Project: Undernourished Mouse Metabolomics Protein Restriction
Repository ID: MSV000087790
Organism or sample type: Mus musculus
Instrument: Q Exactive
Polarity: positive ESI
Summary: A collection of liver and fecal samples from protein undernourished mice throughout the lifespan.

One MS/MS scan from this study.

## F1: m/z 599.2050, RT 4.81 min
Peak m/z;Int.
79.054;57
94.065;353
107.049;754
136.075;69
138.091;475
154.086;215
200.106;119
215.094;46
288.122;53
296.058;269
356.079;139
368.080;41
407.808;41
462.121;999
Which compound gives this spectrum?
Fragments with one fitting formula: 154.086 C8H12NO2+, 138.091 C8H12NO+, 136.075 C8H10NO+, 107.049 C7H7O+, 94.065 C6H8N+, 79.054 C6H7+.
